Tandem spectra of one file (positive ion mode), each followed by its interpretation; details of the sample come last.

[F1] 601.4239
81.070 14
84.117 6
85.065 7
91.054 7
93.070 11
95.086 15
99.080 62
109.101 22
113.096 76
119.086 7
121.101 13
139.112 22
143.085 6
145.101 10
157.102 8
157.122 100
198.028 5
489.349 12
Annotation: Formula candidates: C33H62O7P+ (score 0.75, explains 93%); C38H58NaO4+ (score 0.08, explains 93%). If right, neutral C33H61O7P, [M+H]+. If C33H62O7P+: main product ions: 489.349 C30H50O3P+, 157.122 C9H17O2+, 157.102 C12H13+, 145.101 C11H13+, 143.085 C11H11+, 139.112 C9H15O+, 119.086 C9H11+, 113.096 C7H13O+, 109.101 C8H13+, 99.080 C6H11O+, 95.086 C7H11+, 93.070 C7H9+, 91.054 C7H7+, 85.065 C5H9O+, 81.070 C6H9+. Retention time: 9.7 min.

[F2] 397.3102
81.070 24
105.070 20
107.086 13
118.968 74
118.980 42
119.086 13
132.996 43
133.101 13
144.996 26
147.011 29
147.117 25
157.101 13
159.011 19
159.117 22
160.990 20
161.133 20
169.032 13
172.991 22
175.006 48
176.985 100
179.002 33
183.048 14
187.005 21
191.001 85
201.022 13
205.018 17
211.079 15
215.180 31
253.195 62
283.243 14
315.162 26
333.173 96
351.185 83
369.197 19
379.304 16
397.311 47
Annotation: Ion formula probably C27H41O2+. This scan alone may not settle the call. Some main peaks are unassigned, so the spectrum may be mixed. Retention time: 9.7 min.

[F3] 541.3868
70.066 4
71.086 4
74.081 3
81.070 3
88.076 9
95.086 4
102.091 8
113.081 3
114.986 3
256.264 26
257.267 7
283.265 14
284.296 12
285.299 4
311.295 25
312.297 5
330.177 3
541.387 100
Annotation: Low-mass fragments fit 102.091 C5H12NO+, 95.086 C7H11+, 88.076 C4H10NO+, 81.070 C6H9+, 71.086 C5H11+. Retention time: 9.7 min.

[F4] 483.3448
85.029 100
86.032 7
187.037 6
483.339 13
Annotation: Low-mass fragments fit 85.029 C4H5O2+. Formula candidates: C29H48NaO4+ (score 0.33, explains 80%). Retention time: 9.7 min.

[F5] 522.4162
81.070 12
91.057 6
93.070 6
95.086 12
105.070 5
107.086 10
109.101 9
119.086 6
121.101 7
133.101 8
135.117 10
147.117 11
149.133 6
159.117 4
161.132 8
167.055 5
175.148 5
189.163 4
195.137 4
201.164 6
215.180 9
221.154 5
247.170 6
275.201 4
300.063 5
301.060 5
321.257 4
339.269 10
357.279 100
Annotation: Low-mass fragments fit 161.132 C12H17+, 149.133 C11H17+, 147.117 C11H15+, 135.117 C10H15+, 133.101 C10H13+, 119.086 C9H11+, 109.101 C8H13+, 107.086 C8H11+, 95.086 C7H11+, 93.070 C7H9+, 81.070 C6H9+. Retention time: 9.7 min.

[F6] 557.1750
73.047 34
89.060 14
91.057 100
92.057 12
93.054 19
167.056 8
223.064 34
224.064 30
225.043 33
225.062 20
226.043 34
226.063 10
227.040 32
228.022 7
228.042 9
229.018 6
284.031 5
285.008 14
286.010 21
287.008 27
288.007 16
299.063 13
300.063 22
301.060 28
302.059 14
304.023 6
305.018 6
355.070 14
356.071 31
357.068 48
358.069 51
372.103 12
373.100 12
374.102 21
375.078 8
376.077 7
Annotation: Low-mass fragments fit 167.056 C6H7N4O2+, 93.054 C3H9O3+, 89.060 C4H9O2+. Retention time: 9.8 min.

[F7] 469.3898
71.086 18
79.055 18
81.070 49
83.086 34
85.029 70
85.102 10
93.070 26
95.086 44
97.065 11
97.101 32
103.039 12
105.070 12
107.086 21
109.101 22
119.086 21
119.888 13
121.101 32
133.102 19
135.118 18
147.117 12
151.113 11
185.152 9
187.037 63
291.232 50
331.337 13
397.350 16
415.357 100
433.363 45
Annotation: Neutral losses: 3 H2O to 415.357. Low-mass fragments fit 147.117 C11H15+, 135.118 C10H15+, 133.102 C10H13+, 119.086 C9H11+, 109.101 C8H13+, 107.086 C8H11+, 105.070 C8H9+, 103.039 C4H7O3+, 97.101 C7H13+, 97.065 C6H9O+, 95.086 C7H11+, 93.070 C7H9+, 85.102 C6H13+, 85.029 C4H5O2+, 83.086 C6H11+, 81.070 C6H9+, 79.055 C6H7+, 71.086 C5H11+. Retention time: 9.8 min.

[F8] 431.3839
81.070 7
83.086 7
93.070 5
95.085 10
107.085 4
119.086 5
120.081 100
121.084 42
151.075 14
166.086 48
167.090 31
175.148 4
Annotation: Low-mass fragments fit 120.081 C8H10N+, 119.086 C9H11+, 95.085 C7H11+, 83.086 C6H11+, 81.070 C6H9+. Possible markers: 120.081 (phenylalanine immonium). Retention time: 9.8 min.

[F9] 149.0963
79.054 5 C6H7+ loss of C4H6O
81.070 2 C6H9+ loss of C4H4O
91.054 5 C7H7+ loss of C3H6O
93.070 19 C7H9+ loss of C3H4O
95.049 2 C6H7O+ loss of C4H6
105.033 1 C7H5O+ loss of C3H8
105.070 10 C8H9+ loss of C2H4O
106.078 1
107.086 3 C8H11+ loss of C2H2O
119.086 2 C9H11+ loss of CH2O
121.028 3
121.039 1
121.101 19
123.081 1 C8H11O+ loss of C2H2
126.972 2
133.076 1
140.951 1
144.983 2
149.096 100 C10H13O+ (precursor)
Annotation: Ion C10H13O+, likely [M+H]+ of C10H12O; structure open. Estimated probability 0.71. Retention time: 9.9 min.

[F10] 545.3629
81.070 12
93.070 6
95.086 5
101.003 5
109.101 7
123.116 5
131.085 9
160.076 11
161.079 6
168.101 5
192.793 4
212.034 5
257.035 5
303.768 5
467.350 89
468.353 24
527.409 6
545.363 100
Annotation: Low-mass fragments fit 131.085 C10H11+, 109.101 C8H13+, 95.086 C7H11+, 93.070 C7H9+, 81.070 C6H9+. Retention time: 9.9 min.

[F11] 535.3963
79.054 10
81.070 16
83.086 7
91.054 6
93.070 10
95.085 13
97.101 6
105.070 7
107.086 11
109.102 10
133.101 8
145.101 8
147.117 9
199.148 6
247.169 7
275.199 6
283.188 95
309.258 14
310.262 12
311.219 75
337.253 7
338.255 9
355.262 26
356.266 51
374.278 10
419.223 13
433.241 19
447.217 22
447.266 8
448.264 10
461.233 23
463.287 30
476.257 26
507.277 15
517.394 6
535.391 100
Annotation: Low-mass fragments fit 147.117 C11H15+, 145.101 C11H13+, 133.101 C10H13+, 109.102 C8H13+, 107.086 C8H11+, 105.070 C8H9+, 97.101 C7H13+, 95.085 C7H11+, 93.070 C7H9+, 91.054 C7H7+, 83.086 C6H11+, 81.070 C6H9+, 79.054 C6H7+. Retention time: 9.9 min.

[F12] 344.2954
79.054 11 C6H7+
81.034 3 C5H5O+
81.070 7 C6H9+
84.081 9 C5H10N+
86.097 27 C5H12N+
91.054 11 C7H7+
93.070 8 C7H9+
95.049 2 C6H7O+
95.085 6 C7H11+
105.070 4 C8H9+
107.049 3 C7H7O+
107.085 5 C8H11+
109.101 2 C8H13+
112.076 51 C6H10NO+
119.085 6 C9H11+
121.101 5
124.112 2 C8H14N+
133.101 4 C10H13+
138.091 3 C8H12NO+
140.108 5 C8H14NO+
209.877 5
211.892 2
239.887 5
269.897 7
297.892 14
344.295 100 C23H38NO+ (precursor)
Annotation: Ion C23H38NO+, likely [M+H]+ of C23H37NO; structure open. Estimated probability 0.89. Retention time: 10.0 min.

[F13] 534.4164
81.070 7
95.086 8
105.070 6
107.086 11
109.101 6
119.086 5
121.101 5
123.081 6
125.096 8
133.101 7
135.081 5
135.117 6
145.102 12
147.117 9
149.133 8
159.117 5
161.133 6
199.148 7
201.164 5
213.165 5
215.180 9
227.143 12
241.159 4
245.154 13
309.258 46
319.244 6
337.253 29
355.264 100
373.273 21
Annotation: Low-mass fragments fit 161.133 C12H17+, 159.117 C12H15+, 149.133 C11H17+, 147.117 C11H15+, 145.102 C11H13+, 135.117 C10H15+, 133.101 C10H13+, 125.096 C8H13O+, 123.081 C8H11O+, 119.086 C9H11+, 109.101 C8H13+, 107.086 C8H11+, 105.070 C8H9+, 95.086 C7H11+, 81.070 C6H9+. Retention time: 10.0 min.

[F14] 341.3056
71.086 37 C5H11+
81.070 21 C6H9+
83.086 10 C6H11+
85.065 2 C5H9O+
85.101 24 C6H13+
89.060 3
93.070 2 C7H9+
95.086 24 C7H11+
97.101 11 C7H13+
109.101 10 C8H13+
111.117 4 C8H15+
118.980 2
123.117 8 C9H15+
126.058 2
132.996 6
137.133 3 C10H17+
144.996 2
147.136 2
165.048 3
171.012 2
176.985 5
183.048 3
187.007 2
191.001 7
205.016 4
209.032 2
214.008 2
219.031 2
258.784 2
285.279 5 C18H37O2+ loss of C3H4O
316.087 2
323.122 5
331.795 2
341.305 100 C21H41O3+ (precursor)
Annotation: Probably MG 18:0, C21H42O4, as [M+H-H2O]+. Estimated probability 0.89. Retention time: 10.1 min.

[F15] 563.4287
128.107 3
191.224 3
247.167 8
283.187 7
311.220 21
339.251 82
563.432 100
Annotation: Not annotated. Retention time: 10.2 min.

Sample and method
Listed for the study as a whole: Homo sapiens, Solanum lycopersicum
Acquired on: Q Exactive
Preparation in this study: Extraction in 70/30 MeOH/water, Oasis HLB SPE, resuspended with amitriptyline internal standard. UHPLC Kinetex C18 or C18 polar column, water/acetonitrile with formic acid, Q Exactive positive mode, data-dependent MS2.
Run details: extract: 70/30 methanol/water, SPE; method: C18-RTshift chromatography, positive mode, Q Exactive; group: mixture percent fecal 1_fecal 2_tomato_serum: 0_50_0_50; material: mixture of extracts
Title: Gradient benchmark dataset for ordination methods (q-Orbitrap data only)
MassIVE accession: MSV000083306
